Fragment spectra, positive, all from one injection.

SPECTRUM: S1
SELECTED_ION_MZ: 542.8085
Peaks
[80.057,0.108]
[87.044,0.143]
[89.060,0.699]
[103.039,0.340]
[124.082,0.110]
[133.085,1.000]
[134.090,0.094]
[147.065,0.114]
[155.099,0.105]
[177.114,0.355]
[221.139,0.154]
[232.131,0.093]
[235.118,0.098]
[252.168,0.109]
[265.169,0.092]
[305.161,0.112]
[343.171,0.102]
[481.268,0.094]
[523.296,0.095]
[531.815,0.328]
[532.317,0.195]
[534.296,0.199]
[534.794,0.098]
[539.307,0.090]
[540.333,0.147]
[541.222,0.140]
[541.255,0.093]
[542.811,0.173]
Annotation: Fragments with one fitting formula: 147.065 C6H11O4+, 103.039 C4H7O3+, 89.060 C4H9O2+, 87.044 C4H7O2+. Possible markers: 89.060 (polyethylene glycol unit). Observed at 210 s.

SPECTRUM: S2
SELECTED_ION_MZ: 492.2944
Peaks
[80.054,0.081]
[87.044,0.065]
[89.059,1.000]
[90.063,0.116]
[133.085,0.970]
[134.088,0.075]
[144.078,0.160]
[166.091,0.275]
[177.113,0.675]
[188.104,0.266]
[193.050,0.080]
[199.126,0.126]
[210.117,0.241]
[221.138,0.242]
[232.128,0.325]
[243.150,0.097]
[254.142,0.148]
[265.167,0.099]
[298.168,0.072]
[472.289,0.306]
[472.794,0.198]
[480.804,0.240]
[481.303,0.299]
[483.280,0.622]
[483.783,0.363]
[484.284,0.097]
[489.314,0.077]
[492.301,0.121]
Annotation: Fragments with one fitting formula: 89.059 C4H9O2+, 87.044 C4H7O2+. Possible markers: 89.059 (polyethylene glycol unit). Observed at 203 s.

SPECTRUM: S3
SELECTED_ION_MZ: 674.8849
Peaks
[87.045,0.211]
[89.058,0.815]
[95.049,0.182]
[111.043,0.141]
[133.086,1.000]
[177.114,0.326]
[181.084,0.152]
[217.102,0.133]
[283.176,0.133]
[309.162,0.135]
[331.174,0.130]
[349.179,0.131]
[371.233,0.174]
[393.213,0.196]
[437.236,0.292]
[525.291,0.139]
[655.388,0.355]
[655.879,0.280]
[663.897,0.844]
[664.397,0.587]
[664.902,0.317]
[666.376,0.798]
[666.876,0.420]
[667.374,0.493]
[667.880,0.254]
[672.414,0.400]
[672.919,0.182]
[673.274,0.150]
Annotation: Fragments with one fitting formula: 95.049 C6H7O+. Observed at 205 s.

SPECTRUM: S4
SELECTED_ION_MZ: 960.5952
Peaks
[87.042,0.077]
[89.059,0.279] [C4H9O2+]
[114.102,0.052]
[117.092,0.065]
[133.085,0.713]
[134.087,0.130]
[159.102,0.122] [C8H15O3+]
[167.082,0.060]
[177.111,0.277]
[205.085,0.049] [C12H13O3+]
[207.052,0.042]
[221.141,0.090] [C13H19NO2+•]
[258.167,0.044]
[297.202,0.053]
[321.036,0.045]
[462.316,0.045] [C34H40N+]
[467.225,0.044]
[489.255,0.057] [C20H41O13+]
[520.282,0.044]
[539.187,0.056]
[589.320,0.056]
[601.146,0.043]
[653.351,0.049]
[753.428,0.048]
[787.433,0.055]
[943.586,0.066]
[944.565,0.042] [C41H86NO22+ (loss of CH4)]
[960.598,1.000] [C42H90NO22+ precursor]
Annotation: Tentatively OCCOCCOCCOCCOCCOCCOCCOCCOCCOCCOCCOCCOCCOCCOCCOCCOCCOCCOCCOCCOCCO (C42H86O22, [M+NH4]+). This scan alone may not settle the call. Observed at 203 s.
Ranked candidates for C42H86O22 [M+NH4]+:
  OCCOCCOCCOCCOCCOCCOCCOCCOCCOCCOCCOCCOCCOCCOCCOCCOCCOCCOCCOCCOCCO, p=0.66
  something else, p=0.34

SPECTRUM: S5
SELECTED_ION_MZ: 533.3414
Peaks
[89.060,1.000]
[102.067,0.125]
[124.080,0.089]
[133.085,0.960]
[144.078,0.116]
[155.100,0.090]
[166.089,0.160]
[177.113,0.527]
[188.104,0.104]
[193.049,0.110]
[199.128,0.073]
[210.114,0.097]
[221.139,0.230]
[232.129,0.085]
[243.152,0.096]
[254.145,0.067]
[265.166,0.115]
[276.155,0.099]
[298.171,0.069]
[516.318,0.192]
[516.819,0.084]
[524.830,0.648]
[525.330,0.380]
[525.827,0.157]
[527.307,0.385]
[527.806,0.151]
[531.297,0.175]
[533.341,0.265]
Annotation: Fragments with one fitting formula: 89.060 C4H9O2+. Possible markers: 89.060 (polyethylene glycol unit). Observed at 207 s.

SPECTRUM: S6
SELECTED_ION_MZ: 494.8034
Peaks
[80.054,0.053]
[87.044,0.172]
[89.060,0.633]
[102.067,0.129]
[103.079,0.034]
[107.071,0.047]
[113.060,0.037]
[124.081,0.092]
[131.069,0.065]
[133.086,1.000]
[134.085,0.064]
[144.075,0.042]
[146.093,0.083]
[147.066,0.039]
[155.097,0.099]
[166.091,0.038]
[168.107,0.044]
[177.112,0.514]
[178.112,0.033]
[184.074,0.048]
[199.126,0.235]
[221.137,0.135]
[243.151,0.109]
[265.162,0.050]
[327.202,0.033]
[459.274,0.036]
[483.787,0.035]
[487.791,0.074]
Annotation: Fragments with one fitting formula: 146.093 C5H12N3O2+, 89.060 C4H9O2+, 87.044 C4H7O2+. Possible markers: 89.060 (polyethylene glycol unit). Observed at 205 s.

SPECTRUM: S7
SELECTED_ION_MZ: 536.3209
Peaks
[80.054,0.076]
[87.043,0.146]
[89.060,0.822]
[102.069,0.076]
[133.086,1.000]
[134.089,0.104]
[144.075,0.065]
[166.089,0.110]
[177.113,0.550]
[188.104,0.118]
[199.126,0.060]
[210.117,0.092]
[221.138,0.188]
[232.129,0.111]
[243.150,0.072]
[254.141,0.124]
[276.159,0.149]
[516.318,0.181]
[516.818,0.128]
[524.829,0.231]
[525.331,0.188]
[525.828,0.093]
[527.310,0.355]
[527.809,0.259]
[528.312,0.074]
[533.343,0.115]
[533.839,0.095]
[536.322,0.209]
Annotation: Fragments with one fitting formula: 89.060 C4H9O2+, 87.043 C4H7O2+. Possible markers: 89.060 (polyethylene glycol unit). Observed at 207 s.

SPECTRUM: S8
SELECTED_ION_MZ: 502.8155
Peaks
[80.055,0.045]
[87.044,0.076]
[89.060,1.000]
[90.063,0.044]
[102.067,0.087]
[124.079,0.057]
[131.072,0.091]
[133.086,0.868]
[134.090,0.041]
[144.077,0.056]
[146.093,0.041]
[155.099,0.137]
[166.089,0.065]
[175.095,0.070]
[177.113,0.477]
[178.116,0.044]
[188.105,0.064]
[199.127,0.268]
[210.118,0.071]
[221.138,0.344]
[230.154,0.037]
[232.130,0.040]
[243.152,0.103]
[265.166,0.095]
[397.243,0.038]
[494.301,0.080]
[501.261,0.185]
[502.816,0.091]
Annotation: Fragments with one fitting formula: 144.077 C5H10N3O2+, 89.060 C4H9O2+, 87.044 C4H7O2+. Possible markers: 89.060 (polyethylene glycol unit). Observed at 205 s.

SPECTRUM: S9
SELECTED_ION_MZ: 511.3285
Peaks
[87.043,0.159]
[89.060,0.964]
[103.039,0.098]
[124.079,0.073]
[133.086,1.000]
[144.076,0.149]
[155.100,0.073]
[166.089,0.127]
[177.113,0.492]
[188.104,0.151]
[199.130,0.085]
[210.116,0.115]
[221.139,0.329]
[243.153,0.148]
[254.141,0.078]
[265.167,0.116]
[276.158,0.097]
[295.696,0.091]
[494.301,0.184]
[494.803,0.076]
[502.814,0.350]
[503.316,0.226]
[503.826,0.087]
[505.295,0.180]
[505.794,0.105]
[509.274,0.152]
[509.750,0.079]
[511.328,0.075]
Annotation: Best ion formula, uncertain: C28H47O8+. This scan alone may not settle the call. Observed at 206 s.

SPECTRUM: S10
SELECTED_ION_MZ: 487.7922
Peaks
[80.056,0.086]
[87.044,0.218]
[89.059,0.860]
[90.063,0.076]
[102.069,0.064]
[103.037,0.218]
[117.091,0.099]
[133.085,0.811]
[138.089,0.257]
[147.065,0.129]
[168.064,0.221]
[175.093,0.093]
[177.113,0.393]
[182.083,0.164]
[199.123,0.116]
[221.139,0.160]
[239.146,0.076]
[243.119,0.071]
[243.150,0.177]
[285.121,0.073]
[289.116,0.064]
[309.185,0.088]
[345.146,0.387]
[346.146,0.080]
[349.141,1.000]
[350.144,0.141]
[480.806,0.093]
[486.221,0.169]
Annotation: Fragments with one fitting formula: 147.065 C6H11O4+, 117.091 C6H13O2+, 89.059 C4H9O2+, 87.044 C4H7O2+. Possible markers: 89.059 (polyethylene glycol unit). Observed at 204 s.

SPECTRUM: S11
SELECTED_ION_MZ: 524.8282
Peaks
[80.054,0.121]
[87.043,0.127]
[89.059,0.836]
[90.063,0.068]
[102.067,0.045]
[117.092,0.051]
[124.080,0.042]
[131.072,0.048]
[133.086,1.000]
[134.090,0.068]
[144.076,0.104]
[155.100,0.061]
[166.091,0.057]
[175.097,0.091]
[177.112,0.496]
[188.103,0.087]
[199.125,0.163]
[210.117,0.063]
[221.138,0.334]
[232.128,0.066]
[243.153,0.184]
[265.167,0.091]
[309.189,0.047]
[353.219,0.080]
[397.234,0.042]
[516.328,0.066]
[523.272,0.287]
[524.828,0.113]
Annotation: Fragments with one fitting formula: 144.076 C5H10N3O2+, 89.059 C4H9O2+. Possible markers: 89.059 (polyethylene glycol unit). Observed at 207 s.

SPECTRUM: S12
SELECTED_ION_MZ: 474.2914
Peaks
[80.054,0.083]
[87.044,0.148] [C4H7O2+]
[89.059,0.919] [C4H9O2+]
[102.068,0.102]
[103.040,0.124] [C4H7O3+]
[124.082,0.228]
[131.070,0.112] [C6H11O3+]
[133.086,1.000]
[134.089,0.045]
[146.096,0.058]
[147.064,0.039]
[155.099,0.200]
[164.104,0.040]
[168.105,0.070]
[175.103,0.039]
[177.112,0.483] [C8H17O4+]
[178.116,0.065]
[188.102,0.060]
[195.093,0.044]
[199.124,0.138]
[221.140,0.167] [C13H19NO2+•]
[232.130,0.037]
[264.119,0.046]
[265.162,0.071]
[465.778,0.063]
[468.254,0.081]
[472.254,0.309]
[472.762,0.153]
Annotation: Best ion formula, uncertain: C20H44NO11+. Observed at 202 s.

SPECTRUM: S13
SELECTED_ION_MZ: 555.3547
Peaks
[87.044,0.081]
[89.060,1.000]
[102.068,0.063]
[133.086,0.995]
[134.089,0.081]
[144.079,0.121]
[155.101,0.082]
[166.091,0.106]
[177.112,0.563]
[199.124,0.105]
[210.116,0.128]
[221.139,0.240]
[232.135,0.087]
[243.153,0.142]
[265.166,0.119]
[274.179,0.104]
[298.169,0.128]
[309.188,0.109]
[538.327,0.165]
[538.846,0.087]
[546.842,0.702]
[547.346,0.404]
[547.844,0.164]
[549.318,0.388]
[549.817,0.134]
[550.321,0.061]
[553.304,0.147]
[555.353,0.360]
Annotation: Losses from the precursor: NH3 to 538.327. Fragments with one fitting formula: 89.060 C4H9O2+, 87.044 C4H7O2+. Possible markers: 89.060 (polyethylene glycol unit). Observed at 209 s.

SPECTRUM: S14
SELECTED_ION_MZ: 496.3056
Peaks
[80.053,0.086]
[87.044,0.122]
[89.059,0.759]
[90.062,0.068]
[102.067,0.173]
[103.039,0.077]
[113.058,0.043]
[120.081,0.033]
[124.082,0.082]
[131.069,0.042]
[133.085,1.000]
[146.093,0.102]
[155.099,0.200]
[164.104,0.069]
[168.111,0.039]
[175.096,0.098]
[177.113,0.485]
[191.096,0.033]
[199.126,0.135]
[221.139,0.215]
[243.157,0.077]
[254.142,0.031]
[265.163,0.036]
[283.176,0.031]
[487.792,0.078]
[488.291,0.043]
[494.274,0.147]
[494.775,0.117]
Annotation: Fragments with one fitting formula: 103.039 C4H7O3+, 89.059 C4H9O2+, 87.044 C4H7O2+. Possible markers: 89.059 (polyethylene glycol unit). Observed at 205 s.

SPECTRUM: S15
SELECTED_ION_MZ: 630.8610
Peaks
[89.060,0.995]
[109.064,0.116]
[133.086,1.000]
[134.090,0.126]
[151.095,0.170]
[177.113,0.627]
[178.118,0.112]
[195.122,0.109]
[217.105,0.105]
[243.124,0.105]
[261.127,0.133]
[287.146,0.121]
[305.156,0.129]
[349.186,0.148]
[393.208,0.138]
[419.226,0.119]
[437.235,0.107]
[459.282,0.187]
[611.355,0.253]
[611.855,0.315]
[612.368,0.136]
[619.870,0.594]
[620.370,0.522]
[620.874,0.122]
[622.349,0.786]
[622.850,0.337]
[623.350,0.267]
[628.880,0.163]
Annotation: No annotation. Observed at 202 s.

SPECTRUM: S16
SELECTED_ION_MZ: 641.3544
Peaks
[126.092,0.055] [C7H12NO+]
[136.077,0.027]
[148.076,0.026]
[150.091,0.100] [C9H12NO+]
[151.095,0.025]
[168.102,0.162] [C9H14NO2+]
[169.102,0.031]
[175.063,0.021]
[177.115,0.023]
[178.087,0.149]
[196.096,0.153] [C10H14NO3+]
[261.162,0.024]
[275.178,0.076]
[276.178,0.028]
[293.188,0.093]
[294.192,0.030]
[303.170,0.192] [C17H23N2O3+]
[304.173,0.061]
[321.132,0.025]
[321.181,1.000] [C17H25N2O4+]
[322.183,0.245]
[377.134,0.021]
[638.334,0.034]
[641.362,0.042]
Annotation: Ion C34H49N4O8+, likely [2M+H]+ of C17H24N2O4; structure open. Another ion of the same compound would help confirm this. Observed at 208 s.

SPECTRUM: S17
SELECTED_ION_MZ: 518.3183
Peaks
[80.055,0.112]
[87.045,0.083] [C4H7O2+]
[89.060,0.950] [C4H9O2+]
[90.063,0.058]
[102.069,0.102]
[103.040,0.217] [C4H7O3+]
[111.073,0.083]
[124.079,0.090]
[131.072,0.071]
[133.086,1.000]
[146.093,0.134]
[155.099,0.152]
[175.099,0.098]
[177.112,0.567] [C8H17O4+]
[190.119,0.065]
[199.127,0.270]
[210.120,0.062]
[221.139,0.319] [C10H21O5+]
[243.153,0.100]
[254.144,0.056]
[265.162,0.121]
[501.277,0.118]
[509.803,0.166]
[510.307,0.181]
[512.291,0.058]
[516.284,0.627]
[516.783,0.297]
[518.322,0.068] [C22H48NO12+ precursor]
Annotation: Best ion formula, uncertain: C22H48NO12+. This scan alone may not settle the call. Observed at 206 s.

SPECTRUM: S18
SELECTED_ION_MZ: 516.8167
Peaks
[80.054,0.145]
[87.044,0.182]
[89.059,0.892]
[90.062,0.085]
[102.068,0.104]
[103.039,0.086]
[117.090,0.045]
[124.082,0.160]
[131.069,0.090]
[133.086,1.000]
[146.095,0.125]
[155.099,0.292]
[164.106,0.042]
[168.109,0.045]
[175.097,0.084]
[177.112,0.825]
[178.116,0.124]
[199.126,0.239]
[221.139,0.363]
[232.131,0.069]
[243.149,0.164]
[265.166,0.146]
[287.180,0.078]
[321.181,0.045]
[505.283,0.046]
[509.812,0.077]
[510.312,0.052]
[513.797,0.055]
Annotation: Fragments with one fitting formula: 103.039 C4H7O3+, 89.059 C4H9O2+, 87.044 C4H7O2+. Possible markers: 89.059 (polyethylene glycol unit). Observed at 207 s.

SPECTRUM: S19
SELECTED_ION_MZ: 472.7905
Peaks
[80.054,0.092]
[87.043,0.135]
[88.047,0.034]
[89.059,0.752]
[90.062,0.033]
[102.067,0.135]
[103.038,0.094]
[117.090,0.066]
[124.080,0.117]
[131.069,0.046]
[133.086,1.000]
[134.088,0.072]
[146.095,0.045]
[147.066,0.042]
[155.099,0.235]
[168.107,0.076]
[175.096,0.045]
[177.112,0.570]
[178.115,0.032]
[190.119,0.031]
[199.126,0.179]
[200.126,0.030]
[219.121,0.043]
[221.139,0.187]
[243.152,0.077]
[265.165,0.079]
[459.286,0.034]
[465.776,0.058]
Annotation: Fragments with one fitting formula: 89.059 C4H9O2+. Possible markers: 89.059 (polyethylene glycol unit). Observed at 203 s.

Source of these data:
Species: Homo sapiens
Instrument: maXis
Study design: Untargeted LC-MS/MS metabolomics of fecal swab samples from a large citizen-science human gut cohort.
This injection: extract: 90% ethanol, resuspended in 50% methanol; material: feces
Title: AmericanGut3K dataset
